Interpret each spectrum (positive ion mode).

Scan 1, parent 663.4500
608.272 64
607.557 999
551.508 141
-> Ion formula C42H64O4P+; adduct and structure open. This scan alone may not settle the call. Some main peaks are unassigned, so the spectrum may be mixed. Observed at 4865 s.

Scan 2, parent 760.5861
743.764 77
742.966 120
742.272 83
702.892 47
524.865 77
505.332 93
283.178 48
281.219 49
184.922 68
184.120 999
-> Best ion formula, uncertain: C42H83NO8P+. This scan alone may not settle the call. Some main peaks are unassigned, so the spectrum may be mixed. Observed at 4890 s.

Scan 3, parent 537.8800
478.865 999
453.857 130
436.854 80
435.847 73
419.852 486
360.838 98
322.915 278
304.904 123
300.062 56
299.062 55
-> Likely inorganic or metal-containing ion. Observed at 4821 s.

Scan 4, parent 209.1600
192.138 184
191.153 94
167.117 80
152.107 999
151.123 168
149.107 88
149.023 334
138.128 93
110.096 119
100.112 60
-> No annotation. Observed at 4789 s.

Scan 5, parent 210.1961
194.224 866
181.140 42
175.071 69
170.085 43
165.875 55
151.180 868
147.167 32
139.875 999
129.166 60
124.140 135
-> Ion formula C12H24N3+; adduct and structure open. This scan alone may not settle the call. Some main peaks are unassigned, so the spectrum may be mixed. Observed at 4836 s.

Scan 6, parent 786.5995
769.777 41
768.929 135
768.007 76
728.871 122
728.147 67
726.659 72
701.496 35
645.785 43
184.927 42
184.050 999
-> Best ion formula, uncertain: C44H85NO8P+. Likely class: Glycerophospholipids. Observed at 4839 s.

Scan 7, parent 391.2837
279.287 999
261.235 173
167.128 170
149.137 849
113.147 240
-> Best ion formula, uncertain: C24H39O4+. This scan alone may not settle the call. Some main peaks are unassigned, so the spectrum may be mixed. Observed at 4835 s.

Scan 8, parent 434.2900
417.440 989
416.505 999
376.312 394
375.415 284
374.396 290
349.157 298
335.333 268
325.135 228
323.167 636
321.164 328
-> Best ion formula, uncertain: C25H40NO5+. Some main peaks are unassigned, so the spectrum may be mixed. Observed at 4869 s.

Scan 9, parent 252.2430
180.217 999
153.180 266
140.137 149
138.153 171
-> Ion formula C15H30N3+; adduct and structure open. This scan alone may not settle the call. Some main peaks are unassigned, so the spectrum may be mixed. Observed at 4808 s.

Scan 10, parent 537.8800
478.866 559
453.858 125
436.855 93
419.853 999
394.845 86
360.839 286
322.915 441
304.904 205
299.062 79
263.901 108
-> Likely inorganic or metal-containing ion. Observed at 4884 s.

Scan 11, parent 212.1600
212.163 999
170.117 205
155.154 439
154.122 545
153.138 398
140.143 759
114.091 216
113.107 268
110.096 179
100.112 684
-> Not annotated. Observed at 4822 s.

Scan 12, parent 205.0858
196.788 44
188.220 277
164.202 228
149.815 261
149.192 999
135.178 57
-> Best ion formula, uncertain: C12H13O3+. This scan alone may not settle the call. Some main peaks are unassigned, so the spectrum may be mixed. Observed at 4849 s.

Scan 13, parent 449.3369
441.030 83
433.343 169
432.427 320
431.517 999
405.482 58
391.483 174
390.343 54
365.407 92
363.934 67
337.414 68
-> Best ion formula, uncertain: C26H45N2O4+. This scan alone may not settle the call. Some main peaks are unassigned, so the spectrum may be mixed. Observed at 4864 s.

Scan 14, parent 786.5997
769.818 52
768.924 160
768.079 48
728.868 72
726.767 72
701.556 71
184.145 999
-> Best ion formula, uncertain: C44H85NO8P+. Likely class: Glycerophospholipids. Observed at 4901 s.

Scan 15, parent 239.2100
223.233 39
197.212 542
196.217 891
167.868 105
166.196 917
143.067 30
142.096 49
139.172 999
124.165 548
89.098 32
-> Ion formula C14H27N2O+; adduct and structure open. This scan alone may not settle the call. Some main peaks are unassigned, so the spectrum may be mixed. Observed at 4850 s.

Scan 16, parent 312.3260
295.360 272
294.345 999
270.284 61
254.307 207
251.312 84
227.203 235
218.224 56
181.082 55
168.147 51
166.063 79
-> Best ion formula, uncertain: C20H42NO+. This scan alone may not settle the call. Some main peaks are unassigned, so the spectrum may be mixed. Observed at 4908 s.

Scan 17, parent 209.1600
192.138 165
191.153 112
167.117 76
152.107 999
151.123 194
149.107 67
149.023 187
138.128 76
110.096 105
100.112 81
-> Unknown. Observed at 4858 s.

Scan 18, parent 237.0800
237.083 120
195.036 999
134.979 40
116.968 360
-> Reads as calcium adduct ion (CaC8H21O3S+). Observed at 4814 s.

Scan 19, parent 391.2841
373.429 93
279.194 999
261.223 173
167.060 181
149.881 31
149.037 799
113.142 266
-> C24H39O4+; most likely C24H38O4 as [M+H]+. No structure assigned. Some main peaks are unassigned, so the spectrum may be mixed. Observed at 4898 s.

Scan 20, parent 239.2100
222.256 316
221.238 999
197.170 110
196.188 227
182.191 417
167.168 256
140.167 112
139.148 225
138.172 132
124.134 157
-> Best ion formula, uncertain: C14H27N2O+. This scan alone may not settle the call. Some main peaks are unassigned, so the spectrum may be mixed. Observed at 4912 s.

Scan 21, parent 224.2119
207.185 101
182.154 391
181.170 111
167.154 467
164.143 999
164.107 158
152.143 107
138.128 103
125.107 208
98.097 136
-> Precursor loses NH3 to 207.185. C13H26N3+; most likely C13H25N3 as [M+H]+. No structure assigned. Observed at 4884 s.
Structure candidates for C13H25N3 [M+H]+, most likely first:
  CC(C)C1N2CC3(C)CN1CC(C)(C2)C3N 0.11
  none of these 0.89

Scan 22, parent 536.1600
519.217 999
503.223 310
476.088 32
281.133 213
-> Likely siloxane background ion. This scan alone may not settle the call. Observed at 4876 s.

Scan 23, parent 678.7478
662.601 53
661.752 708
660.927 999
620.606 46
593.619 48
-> Likely inorganic or metal-containing ion. This scan alone may not settle the call. Observed at 4867 s.

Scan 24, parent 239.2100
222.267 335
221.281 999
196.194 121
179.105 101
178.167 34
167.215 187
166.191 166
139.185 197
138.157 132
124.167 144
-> Ion formula C14H27N2O+; adduct and structure open. This scan alone may not settle the call. Some main peaks are unassigned, so the spectrum may be mixed. Observed at 4789 s.

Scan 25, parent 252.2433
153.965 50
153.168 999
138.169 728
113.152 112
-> Ion formula C15H30N3+; adduct and structure open. This scan alone may not settle the call. Some main peaks are unassigned, so the spectrum may be mixed. Observed at 4897 s.

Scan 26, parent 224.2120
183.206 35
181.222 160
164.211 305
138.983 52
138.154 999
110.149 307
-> Ion formula C13H26N3+; adduct and structure open. This scan alone may not settle the call. Some main peaks are unassigned, so the spectrum may be mixed. Observed at 4821 s.

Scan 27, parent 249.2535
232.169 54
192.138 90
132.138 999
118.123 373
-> Small ions: 132.138 C7H18NO+, 118.123 C6H16NO+. Observed at 4820 s.

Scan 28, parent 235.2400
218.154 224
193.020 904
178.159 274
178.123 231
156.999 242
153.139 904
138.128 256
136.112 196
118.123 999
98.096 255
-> The ion at 118.123 would be the monomer if this is a proton-bound dimer. Observed at 4908 s.

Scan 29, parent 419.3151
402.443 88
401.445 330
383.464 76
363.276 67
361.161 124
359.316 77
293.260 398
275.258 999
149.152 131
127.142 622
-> Best ion formula, uncertain: C26H43O4+. This scan alone may not settle the call. Some main peaks are unassigned, so the spectrum may be mixed. Observed at 4832 s.

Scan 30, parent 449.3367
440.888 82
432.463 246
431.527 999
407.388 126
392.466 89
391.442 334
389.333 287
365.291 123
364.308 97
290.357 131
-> Best ion formula, uncertain: C26H45N2O4+. This scan alone may not settle the call. Some main peaks are unassigned, so the spectrum may be mixed. Observed at 4805 s.

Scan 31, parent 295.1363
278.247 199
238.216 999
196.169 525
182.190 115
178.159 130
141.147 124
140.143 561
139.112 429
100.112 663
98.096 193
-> Small ions: 100.112 C6H14N+, 98.096 C6H12N+. Observed at 4851 s.

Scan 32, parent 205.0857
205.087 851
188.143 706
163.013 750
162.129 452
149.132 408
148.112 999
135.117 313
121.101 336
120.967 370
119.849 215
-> Small ions: 121.101 C9H13+. Observed at 4911 s.

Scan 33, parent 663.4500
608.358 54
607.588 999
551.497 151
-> Ion formula C42H64O4P+; adduct and structure open. This scan alone may not settle the call. Some main peaks are unassigned, so the spectrum may be mixed. Observed at 4804 s.

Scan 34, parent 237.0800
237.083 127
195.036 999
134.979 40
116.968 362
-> Reads as calcium adduct ion (CaC8H21O3S+). Observed at 4877 s.

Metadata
Species: Homo sapiens
Acquired on: LTQ Orbitrap Velos
Method: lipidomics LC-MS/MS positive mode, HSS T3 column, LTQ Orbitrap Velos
Time: 48 h
Material: primary human airway epithelial cells
Treatment: icMERS-CoV infection
Data set: Primary human airway epithelial cells lipidome response to an icMERS coronavirus MHAE003
Accession: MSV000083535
